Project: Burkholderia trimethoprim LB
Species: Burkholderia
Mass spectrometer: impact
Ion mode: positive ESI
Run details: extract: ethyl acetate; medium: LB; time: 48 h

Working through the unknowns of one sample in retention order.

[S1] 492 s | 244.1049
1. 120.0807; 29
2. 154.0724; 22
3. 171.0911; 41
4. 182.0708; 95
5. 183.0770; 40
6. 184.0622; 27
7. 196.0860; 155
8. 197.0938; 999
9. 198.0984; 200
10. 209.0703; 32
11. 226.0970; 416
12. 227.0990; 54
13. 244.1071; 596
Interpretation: Likely formula C13H13N3O2 ([M+H]+, ion C13H14N3O2+).
Fragment ions: 171.0911: C11H11N2+; 182.0708: C11H8N3+; 196.0860: C12H10N3+; 226.0970: C13H12N3O+; 244.1071: C13H14N3O2+ precursor

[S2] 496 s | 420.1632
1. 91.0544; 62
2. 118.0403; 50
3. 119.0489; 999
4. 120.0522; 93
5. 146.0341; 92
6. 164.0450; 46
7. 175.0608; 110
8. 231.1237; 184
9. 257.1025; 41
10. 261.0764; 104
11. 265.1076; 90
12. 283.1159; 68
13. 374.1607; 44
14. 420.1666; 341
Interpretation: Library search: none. Formula candidates: C16H26N3O10+ (score 0.11, explains 96%). Small ions: 91.0544 C7H7+.

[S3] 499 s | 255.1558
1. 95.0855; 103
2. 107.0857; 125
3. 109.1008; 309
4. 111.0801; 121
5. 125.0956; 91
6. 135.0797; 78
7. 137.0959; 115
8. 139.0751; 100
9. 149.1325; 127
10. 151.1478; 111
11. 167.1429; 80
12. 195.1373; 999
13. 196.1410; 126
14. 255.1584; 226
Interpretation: Likely formula C14H22O4 ([M+H]+, ion C14H23O4+).
Fragment ions: 95.0855: C7H11+; 107.0857: C8H11+; 109.1008: C8H13+; 111.0801: C7H11O+; 125.0956: C8H13O+; 135.0797: C9H11O+; 137.0959: C9H13O+; 139.0751: C8H11O2+; 149.1325: C11H17+; 151.1478: C11H19+; 167.1429: C11H19O+; 195.1373: C12H19O2+; 255.1584: C14H23O4+ precursor

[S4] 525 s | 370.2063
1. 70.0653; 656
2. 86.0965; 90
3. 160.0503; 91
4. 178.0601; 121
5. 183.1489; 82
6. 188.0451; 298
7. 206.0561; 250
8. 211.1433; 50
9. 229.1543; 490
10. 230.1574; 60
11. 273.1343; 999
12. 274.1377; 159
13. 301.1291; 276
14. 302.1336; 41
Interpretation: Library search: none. No formula scored well. Small ions: 86.0965 C5H12N+, 70.0653 C4H8N+. Often a marker: 70.0653 (proline immonium); isomers are possible.

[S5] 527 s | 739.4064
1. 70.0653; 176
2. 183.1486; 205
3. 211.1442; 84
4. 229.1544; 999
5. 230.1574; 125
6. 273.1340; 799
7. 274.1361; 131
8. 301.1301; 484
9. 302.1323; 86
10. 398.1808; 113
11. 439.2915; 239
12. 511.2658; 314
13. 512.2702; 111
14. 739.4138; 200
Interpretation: Likely formula C37H54N8O8 ([M+H]+, ion C37H55N8O8+).
Fragment ions: 70.0653: C4H8N+; 183.1486: C10H19N2O+; 211.1442: C11H19N2O2+; 229.1544: C11H21N2O3+; 739.4138: C37H55N8O8+ precursor

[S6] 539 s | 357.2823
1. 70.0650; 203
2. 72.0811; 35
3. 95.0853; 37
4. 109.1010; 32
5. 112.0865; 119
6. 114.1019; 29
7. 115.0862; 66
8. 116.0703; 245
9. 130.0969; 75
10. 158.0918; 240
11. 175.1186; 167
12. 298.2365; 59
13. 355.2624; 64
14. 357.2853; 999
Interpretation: Tentatively Arg-C12:0, CCCCCCCCCCCC(=O)NC(CCCNC(=N)N)C(=O)O or a related isomer (C18H36N4O3, [M+H]+).
Fragment ions: 70.0650: C4H8N+; 72.0811: C4H10N+; 95.0853: C7H11+; 109.1010: C8H13+; 112.0865: C5H10N3+; 114.1019: C5H12N3+; 115.0862: C5H11N2O+; 116.0703: C5H10NO2+; 130.0969: C5H12N3O+; 158.0918: C6H12N3O2+; 175.1186: C6H15N4O2+; 298.2365: C17H32NO3+; 357.2853: C18H37N4O3+ precursor
Structure candidates for C18H36N4O3 [M+H]+, most likely first: 67% Arg-C12:0, CCCCCCCCCCCC(=O)NC(CCCNC(=N)N)C(=O)O; 33% something else

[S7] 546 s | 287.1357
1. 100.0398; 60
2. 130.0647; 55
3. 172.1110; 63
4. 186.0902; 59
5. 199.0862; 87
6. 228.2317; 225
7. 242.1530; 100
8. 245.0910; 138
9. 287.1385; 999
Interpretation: Ion formula probably C16H19N2O3+.
Fragment ions: 100.0398: C4H6NO2+; 130.0647: C9H8N+; 172.1110: C12H14N+; 186.0902: C12H12NO+; 199.0862: C12H11N2O+; 245.0910: C13H13N2O3+; 287.1385: C16H19N2O3+ precursor

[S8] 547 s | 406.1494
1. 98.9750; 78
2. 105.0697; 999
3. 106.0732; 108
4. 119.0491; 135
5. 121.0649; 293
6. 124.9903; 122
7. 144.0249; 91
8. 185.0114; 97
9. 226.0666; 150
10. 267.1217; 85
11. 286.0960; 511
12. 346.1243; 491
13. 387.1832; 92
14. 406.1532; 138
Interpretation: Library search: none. No formula scored well. Small ions: 105.0697 C8H9+.

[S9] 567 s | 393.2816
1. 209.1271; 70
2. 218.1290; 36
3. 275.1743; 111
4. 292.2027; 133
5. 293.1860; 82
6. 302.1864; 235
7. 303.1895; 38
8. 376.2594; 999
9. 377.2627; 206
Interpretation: Tentatively CC(C)(C)C(=O)Nc1cc(NC(=O)C(C)(C)C)cc(NC(=O)C(C)(C)C)c1 (C21H33N3O3, [M+NH4]+).
Fragment ions: 209.1271: C11H17N2O2+; 275.1743: C16H23N2O2+; 292.2027: C16H26N3O2+; 293.1860: C16H25N2O3+; 376.2594: C21H34N3O3+
Structure candidates for C21H33N3O3 [M+NH4]+, most likely first: 67% CC(C)(C)C(=O)Nc1cc(NC(=O)C(C)(C)C)cc(NC(=O)C(C)(C)C)c1; 5% N-[3,5-bis(2-methylbutanoylamino)phenyl]-2-methylbutanamide, CCC(C)C(=O)Nc1cc(NC(=O)C(C)CC)cc(NC(=O)C(C)CC)c1; 28% something else

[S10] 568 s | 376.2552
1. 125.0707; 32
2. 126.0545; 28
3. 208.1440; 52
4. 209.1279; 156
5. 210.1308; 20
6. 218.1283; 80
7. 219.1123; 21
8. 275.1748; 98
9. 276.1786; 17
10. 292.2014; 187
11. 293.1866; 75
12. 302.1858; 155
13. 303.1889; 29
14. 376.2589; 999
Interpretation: Likely CC(C)(C)C(=O)Nc1cc(NC(=O)C(C)(C)C)cc(NC(=O)C(C)(C)C)c1 (C21H33N3O3, [M+H]+).
Fragment ions: 125.0707: C6H9N2O+; 126.0545: C6H8NO2+; 208.1440: C11H18N3O+; 209.1279: C11H17N2O2+; 218.1283: C12H16N3O+; 219.1123: C12H15N2O2+; 275.1748: C16H23N2O2+ from *c1cc(NC(=O)C(C)(C)C)cc(NC(=O)C(C)(C)C)c1; 292.2014: C16H26N3O2+ from *Nc1cc(NC(=O)C(C)(C)C)cc(NC(=O)C(C)(C)C)c1; 293.1866: C16H25N2O3+; 302.1858: C17H24N3O2+; 376.2589: C21H34N3O3+ precursor
Structure candidates for C21H33N3O3 [M+H]+, most likely first: 71% CC(C)(C)C(=O)Nc1cc(NC(=O)C(C)(C)C)cc(NC(=O)C(C)(C)C)c1; 29% something else

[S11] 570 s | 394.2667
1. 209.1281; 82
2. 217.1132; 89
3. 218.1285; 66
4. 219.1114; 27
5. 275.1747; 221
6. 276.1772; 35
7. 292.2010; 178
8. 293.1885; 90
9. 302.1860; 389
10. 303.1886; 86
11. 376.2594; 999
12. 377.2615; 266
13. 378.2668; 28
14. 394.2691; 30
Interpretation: Likely formula C21H35N3O4 ([M+H]+, ion C21H36N3O4+).
Fragment ions: 209.1281: C11H17N2O2+; 218.1285: C12H16N3O+; 275.1747: C16H23N2O2+; 292.2010: C16H26N3O2+; 376.2594: C21H34N3O3+; 394.2691: C21H36N3O4+ precursor
Structure candidates for C21H35N3O4 [M+H]+, most likely first: 10% CC(C)(C)C(=O)NCC1OC(Cc2cc(CN3CCCCC3)on2)CCC1O (in silico); 90% something else

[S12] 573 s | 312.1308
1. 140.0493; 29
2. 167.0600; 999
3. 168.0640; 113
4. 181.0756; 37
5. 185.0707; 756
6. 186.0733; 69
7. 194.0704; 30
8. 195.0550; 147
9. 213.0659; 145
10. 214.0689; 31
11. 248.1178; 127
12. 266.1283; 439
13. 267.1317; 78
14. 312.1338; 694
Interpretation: Tentatively CC(C)C(NC(=O)c1cc2c(cn1)[nH]c1ccccc12)C(=O)O (C17H17N3O3, [M+H]+).
Fragment ions: 167.0600: C11H7N2+; 185.0707: C11H9N2O+; 195.0550: C12H7N2O+; 213.0659: C12H9N2O2+; 248.1178: C16H14N3+; 266.1283: C16H16N3O+; 312.1338: C17H18N3O3+ precursor
Structure candidates for C17H17N3O3 [M+H]+, most likely first: 58% CC(C)C(NC(=O)c1cc2c(cn1)[nH]c1ccccc12)C(=O)O; 5% CC(C)C(NC(=O)c1nccc2c1[nH]c1ccccc12)C(=O)O (in silico); 37% something else

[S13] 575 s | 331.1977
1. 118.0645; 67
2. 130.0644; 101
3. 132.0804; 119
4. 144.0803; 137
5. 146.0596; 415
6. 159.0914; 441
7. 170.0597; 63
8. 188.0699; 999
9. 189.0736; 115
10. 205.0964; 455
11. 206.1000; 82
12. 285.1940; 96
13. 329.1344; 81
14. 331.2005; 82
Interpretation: Likely Trp-C8:0, CCCCCCCC(=O)NC(Cc1c[nH]c2ccccc12)C(=O)O (C19H26N2O3, [M+H]+).
Fragment ions: 118.0645: C8H8N+ from *c1c[nH]c2ccccc12; 130.0644: C9H8N+ indolylmethyl (quinolinium); 132.0804: C9H10N+ from *Cc1c[nH]c2ccccc12; 144.0803: C10H10N+; 146.0596: C9H8NO+; 159.0914: C10H11N2+ tryptophan immonium; 170.0597: C11H8NO+; 188.0699: C11H10NO2+ from *C(Cc1c[nH]c2ccccc12)C(=O)O; 205.0964: C11H13N2O2+ from *NC(Cc1c[nH]c2ccccc12)C(=O)O; 285.1940: C18H25N2O+; 331.2005: C19H27N2O3+ precursor
Structure candidates for C19H26N2O3 [M+H]+, most likely first: 88% Trp-C8:0, CCCCCCCC(=O)NC(Cc1c[nH]c2ccccc12)C(=O)O; 12% something else

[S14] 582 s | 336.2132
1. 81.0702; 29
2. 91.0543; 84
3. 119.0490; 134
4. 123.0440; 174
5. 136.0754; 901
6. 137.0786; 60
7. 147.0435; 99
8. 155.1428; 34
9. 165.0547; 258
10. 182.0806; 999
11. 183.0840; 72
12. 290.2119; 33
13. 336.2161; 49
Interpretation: Likely C10:0 N-Acyl Tyrosine, CCCCCCCCCC(=O)NC(Cc1ccc(O)cc1)C(=O)O (C19H29NO4, [M+H]+).
Fragment ions: 91.0543: C7H7+ benzyl/tropylium; 119.0490: C8H7O+; 123.0440: C7H7O2+; 136.0754: C8H10NO+ tyrosine immonium; 147.0435: C9H7O2+; 165.0547: C9H9O3+ from *C(Cc1ccc(O)cc1)C(=O)O; 182.0806: C9H12NO3+ from *NC(Cc1ccc(O)cc1)C(=O)O; 336.2161: C19H30NO4+ precursor
Structure candidates for C19H29NO4 [M+H]+, most likely first: 77% C10:0 N-Acyl Tyrosine, CCCCCCCCCC(=O)NC(Cc1ccc(O)cc1)C(=O)O; 23% something else

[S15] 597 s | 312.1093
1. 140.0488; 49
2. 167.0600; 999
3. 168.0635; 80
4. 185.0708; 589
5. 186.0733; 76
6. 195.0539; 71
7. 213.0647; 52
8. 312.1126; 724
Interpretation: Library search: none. No formula scored well.

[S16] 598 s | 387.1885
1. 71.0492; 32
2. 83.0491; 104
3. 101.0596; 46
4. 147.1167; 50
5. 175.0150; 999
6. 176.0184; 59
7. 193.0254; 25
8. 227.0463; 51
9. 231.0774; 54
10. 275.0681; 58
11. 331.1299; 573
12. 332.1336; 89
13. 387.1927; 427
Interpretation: Ion formula probably C21H27N2O5+.
Fragment ions: 83.0491: C5H7O+; 101.0596: C5H9O2+; 147.1167: C11H15+; 227.0463: C12H7N2O3+; 231.0774: C12H11N2O3+; 275.0681: C13H11N2O5+; 331.1299: C17H19N2O5+; 387.1927: C21H27N2O5+ precursor

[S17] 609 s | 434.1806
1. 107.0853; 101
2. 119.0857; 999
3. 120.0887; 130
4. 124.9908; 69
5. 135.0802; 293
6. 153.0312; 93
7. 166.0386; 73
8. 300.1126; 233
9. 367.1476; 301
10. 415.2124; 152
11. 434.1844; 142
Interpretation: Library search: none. No formula scored well. Small ions: 119.0857 C9H11+, 107.0853 C8H11+.

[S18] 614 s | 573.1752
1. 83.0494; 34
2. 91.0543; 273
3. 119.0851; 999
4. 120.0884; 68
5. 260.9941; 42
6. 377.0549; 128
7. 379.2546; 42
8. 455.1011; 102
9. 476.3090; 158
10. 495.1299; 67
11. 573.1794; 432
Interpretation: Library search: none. Formula candidates: C20H33N2O17+ (score 0.11, explains 84%). Small ions: 91.0543 C7H7+. Often a marker: 91.0543 (benzyl or tropylium); isomers are possible.

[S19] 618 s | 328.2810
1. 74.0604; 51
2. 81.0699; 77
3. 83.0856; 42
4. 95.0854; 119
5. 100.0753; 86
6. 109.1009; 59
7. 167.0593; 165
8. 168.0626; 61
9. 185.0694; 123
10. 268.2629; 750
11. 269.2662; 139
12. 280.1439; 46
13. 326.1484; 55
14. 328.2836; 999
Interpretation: Ion formula probably C19H38NO3+.
Fragment ions: 74.0604: C3H8NO+; 81.0699: C6H9+; 83.0856: C6H11+; 95.0854: C7H11+; 100.0753: C5H10NO+; 109.1009: C8H13+; 268.2629: C17H34NO+; 328.2836: C19H38NO3+ precursor

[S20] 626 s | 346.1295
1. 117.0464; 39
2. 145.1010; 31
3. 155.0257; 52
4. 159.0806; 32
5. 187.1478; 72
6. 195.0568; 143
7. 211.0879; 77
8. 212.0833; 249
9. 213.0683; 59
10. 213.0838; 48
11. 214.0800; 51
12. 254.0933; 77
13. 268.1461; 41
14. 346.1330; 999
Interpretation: Reads as calcium adduct ion (CaC14H27N2O3Cl+).

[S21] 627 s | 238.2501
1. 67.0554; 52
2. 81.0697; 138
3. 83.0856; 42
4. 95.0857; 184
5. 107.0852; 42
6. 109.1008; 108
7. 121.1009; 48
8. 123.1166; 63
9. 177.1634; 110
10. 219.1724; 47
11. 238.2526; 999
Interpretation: Ion formula probably C16H32N+.
Fragment ions: 67.0554: C5H7+; 81.0697: C6H9+; 83.0856: C6H11+; 95.0857: C7H11+; 107.0852: C8H11+; 109.1008: C8H13+; 121.1009: C9H13+; 123.1166: C9H15+; 238.2526: C16H32N+ precursor

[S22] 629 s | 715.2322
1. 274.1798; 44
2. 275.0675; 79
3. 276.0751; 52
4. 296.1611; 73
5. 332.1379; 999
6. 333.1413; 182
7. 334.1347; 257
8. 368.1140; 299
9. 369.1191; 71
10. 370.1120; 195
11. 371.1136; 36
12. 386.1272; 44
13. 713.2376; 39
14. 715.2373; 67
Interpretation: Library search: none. No formula scored well.

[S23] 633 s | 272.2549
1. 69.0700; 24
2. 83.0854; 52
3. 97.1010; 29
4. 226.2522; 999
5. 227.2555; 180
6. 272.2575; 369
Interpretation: Tentatively 2-aminohexadecanoic acid, CCCCCCCCCCCCCCC(N)C(=O)O or a related isomer (C16H33NO2, [M+H]+).
Fragment ions: 83.0854: C6H11+; 226.2522: C15H32N+; 272.2575: C16H34NO2+ precursor
Structure candidates for C16H33NO2 [M+H]+, most likely first: 53% 2-aminohexadecanoic acid, CCCCCCCCCCCCCCC(N)C(=O)O; 47% something else

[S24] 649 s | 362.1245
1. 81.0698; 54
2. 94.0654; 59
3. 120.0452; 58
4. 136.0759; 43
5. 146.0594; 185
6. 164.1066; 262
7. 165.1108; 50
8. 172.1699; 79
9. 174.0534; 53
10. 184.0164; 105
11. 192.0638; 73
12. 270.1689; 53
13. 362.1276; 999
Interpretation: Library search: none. Formula candidates: C13H25NNaO7S+ (score 0.14, explains 100%). Small ions: 94.0654 C6H8N+, 81.0698 C6H9+.

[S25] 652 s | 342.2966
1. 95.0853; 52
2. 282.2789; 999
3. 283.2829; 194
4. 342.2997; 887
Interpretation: Likely formula C20H39NO3 ([M+H]+, ion C20H40NO3+).
Fragment ions: 95.0853: C7H11+; 282.2789: C18H36NO+; 342.2997: C20H40NO3+ precursor

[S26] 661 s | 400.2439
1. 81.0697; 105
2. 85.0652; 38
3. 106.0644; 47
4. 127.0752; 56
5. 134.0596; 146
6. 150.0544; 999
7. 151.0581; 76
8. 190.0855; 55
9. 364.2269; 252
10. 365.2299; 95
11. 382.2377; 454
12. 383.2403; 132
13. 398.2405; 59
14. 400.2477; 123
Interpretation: Likely formula C24H33NO4 ([M+H]+, ion C24H34NO4+).
Fragment ions: 81.0697: C6H9+; 106.0644: C7H8N+; 127.0752: C7H11O2+; 134.0596: C8H8NO+; 150.0544: C8H8NO2+; 190.0855: C11H12NO2+; 364.2269: C24H30NO2+; 382.2377: C24H32NO3+
Structure candidates for C24H33NO4 [M+H]+, most likely first: 17% CC(=CCCC(C)=CCc1cc(C(=O)O)ccc1N)CCC=C(C)CCC(=O)O (in silico); 83% something else

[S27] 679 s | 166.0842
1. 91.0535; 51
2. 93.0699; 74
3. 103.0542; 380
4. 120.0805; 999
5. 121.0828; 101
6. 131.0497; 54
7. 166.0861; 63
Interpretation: Likely formula C9H11NO2 ([M+H]+, ion C9H12NO2+).
Fragment ions: 91.0535: C7H7+; 93.0699: C7H9+; 103.0542: C8H7+; 120.0805: C8H10N+; 131.0497: C9H7O+; 166.0861: C9H12NO2+ precursor
Structure candidates for C9H11NO2 [M+H]+, most likely first: 15% Phenylalanine, NC(Cc1ccccc1)C(=O)O; 85% something else

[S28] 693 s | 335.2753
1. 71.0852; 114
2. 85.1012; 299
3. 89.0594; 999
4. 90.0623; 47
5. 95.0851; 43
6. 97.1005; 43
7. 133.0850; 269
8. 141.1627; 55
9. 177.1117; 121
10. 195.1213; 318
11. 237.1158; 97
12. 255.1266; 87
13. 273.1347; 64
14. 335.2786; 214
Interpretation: Tentatively 2-[2-[2-(2-decoxyethoxy)ethoxy]ethoxy]ethanol, CCCCCCCCCCOCCOCCOCCOCCO or a related isomer (C18H38O5, [M+H]+). Class: Organooxygen compounds.
Fragment ions: 71.0852: C5H11+; 85.1012: C6H13+; 95.0851: C7H11+; 97.1005: C7H13+; 141.1627: C10H21+; 195.1213: C8H19O5+; 335.2786: C18H39O5+ precursor
Structure candidates for C18H38O5 [M+H]+, most likely first: 54% 2-[2-[2-(2-decoxyethoxy)ethoxy]ethoxy]ethanol, CCCCCCCCCCOCCOCCOCCOCCO; 6% 2-[2-[2-[2-(3-methylnonoxy)ethoxy]ethoxy]ethoxy]ethanol, CCCCCCC(C)CCOCCOCCOCCOCCO; 3% 2-[2-[2-[2-(2-methylnonoxy)ethoxy]ethoxy]ethoxy]ethanol, CCCCCCCC(C)COCCOCCOCCOCCO; 37% something else

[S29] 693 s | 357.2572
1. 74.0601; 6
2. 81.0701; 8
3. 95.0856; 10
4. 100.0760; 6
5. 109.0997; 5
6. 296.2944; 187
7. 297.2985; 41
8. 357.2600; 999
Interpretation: Ion formula C18H38NaO5+; adduct and structure open. This ion alone may not settle the call.
